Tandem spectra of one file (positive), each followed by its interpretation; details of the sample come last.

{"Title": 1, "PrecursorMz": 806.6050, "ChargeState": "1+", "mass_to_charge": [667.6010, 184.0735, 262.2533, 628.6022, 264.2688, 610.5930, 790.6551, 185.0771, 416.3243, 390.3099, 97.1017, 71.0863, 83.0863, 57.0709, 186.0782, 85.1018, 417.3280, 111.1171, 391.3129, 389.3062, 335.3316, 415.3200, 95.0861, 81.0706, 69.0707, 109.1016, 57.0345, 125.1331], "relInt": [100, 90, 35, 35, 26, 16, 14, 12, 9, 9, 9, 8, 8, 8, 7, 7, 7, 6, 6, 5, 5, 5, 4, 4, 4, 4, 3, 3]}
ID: Best ion formula, uncertain: C47H85NO7P+. Retention time: 1171 s.

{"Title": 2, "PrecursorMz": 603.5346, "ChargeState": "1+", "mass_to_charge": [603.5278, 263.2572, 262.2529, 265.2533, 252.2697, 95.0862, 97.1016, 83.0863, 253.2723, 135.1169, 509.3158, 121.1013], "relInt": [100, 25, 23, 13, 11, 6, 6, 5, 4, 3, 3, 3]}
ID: By mass alone: 135.1169 C10H15+, 121.1013 C9H13+, 97.1016 C7H13+, 95.0862 C7H11+. Formula: undetermined. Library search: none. Retention time: 1159 s.

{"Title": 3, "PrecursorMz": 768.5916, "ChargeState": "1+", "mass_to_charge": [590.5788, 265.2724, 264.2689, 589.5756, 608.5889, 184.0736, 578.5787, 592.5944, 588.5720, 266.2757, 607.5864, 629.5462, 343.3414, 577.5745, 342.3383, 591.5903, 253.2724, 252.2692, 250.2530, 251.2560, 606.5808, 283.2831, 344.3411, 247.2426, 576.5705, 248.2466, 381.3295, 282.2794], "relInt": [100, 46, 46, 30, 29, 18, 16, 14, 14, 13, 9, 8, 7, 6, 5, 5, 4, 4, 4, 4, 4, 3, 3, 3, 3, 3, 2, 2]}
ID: Fragment formulas: 588.5720 C39H74NO2+, 342.3383 C21H44NO2+, 264.2689 C18H34N+. Best ion formula, uncertain: C44H83NO7P+. Likely class: Glycerophospholipids. Retention time: 1163 s.

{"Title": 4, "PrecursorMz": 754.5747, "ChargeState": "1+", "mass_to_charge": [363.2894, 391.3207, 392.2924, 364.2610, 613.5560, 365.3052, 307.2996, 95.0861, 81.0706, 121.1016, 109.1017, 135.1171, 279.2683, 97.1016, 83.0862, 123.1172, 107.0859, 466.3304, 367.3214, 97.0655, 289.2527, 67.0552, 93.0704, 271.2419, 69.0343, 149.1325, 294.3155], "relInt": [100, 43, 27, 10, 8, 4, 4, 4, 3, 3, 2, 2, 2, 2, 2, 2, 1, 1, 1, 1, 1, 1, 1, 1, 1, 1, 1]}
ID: Tentatively the lipid PE O-38:4 (C43H80NO7P, [M+H]+). Retention time: 1156 s.

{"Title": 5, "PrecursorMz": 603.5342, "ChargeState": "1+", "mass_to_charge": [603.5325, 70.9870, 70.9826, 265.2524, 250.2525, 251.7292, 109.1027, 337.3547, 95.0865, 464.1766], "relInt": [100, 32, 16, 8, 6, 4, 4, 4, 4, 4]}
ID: Best ion formula, uncertain: C39H71O4+. This scan alone may not settle the call. Retention time: 1170 s.

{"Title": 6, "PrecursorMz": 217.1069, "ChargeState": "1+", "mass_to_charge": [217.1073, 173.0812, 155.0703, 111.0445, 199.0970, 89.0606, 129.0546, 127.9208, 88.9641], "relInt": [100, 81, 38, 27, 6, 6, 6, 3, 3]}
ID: Tentatively Lactone G (AA-DEG), O=C1CCCCC(=O)OCCOCCO1 (C10H16O5, [M+H]+). This scan alone may not settle the call. Retention time: 1173 s.
Structure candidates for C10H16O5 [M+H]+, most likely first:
0.58 Lactone G (AA-DEG), O=C1CCCCC(=O)OCCOCCO1
0.42 something else

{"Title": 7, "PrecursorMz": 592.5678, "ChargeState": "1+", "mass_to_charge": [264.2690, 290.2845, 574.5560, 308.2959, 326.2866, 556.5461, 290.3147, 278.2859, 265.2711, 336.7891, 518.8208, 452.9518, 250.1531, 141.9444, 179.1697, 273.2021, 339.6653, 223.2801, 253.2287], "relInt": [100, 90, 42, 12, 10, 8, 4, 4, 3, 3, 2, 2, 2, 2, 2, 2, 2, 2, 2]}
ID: Precursor loses H2O to 574.5560. Fragments: 574.5560 C38H72NO2+, 290.2845 C20H36N+, 264.2690 C18H34N+. Tentatively the lipid Cer 38:2;O2 (C38H73NO3, [M+H]+). Retention time: 1156 s.

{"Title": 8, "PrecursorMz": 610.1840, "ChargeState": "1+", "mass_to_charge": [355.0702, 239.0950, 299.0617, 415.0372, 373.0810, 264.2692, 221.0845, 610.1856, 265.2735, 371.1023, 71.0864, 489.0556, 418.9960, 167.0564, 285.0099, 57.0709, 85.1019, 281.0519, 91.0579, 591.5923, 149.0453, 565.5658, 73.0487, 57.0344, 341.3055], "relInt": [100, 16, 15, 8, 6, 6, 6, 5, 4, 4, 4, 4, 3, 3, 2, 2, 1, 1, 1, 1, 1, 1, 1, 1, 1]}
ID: Reads as siloxane background ion. Retention time: 1173 s.

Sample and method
Species: Mus musculus
Mass spectrometer: Q Exactive
Study design: LC-MS/MS data from mouse whole brain lipid extracts and lipid standard mixes were acquired to support FDR-controlled metabolite annotation for imaging mass spectrometry. The runs differ mainly in collision energy and sample type (brain extract vs standard mix).
Preparation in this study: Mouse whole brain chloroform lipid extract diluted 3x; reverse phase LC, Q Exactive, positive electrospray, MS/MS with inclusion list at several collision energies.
Material: whole brain
Extract: chloroform lipid extract, 3x diluted
Genotype: wild type
Study: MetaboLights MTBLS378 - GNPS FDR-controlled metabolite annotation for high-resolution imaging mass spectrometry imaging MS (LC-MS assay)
Tags: GNPS Metabolomics MetaboLights
Accession: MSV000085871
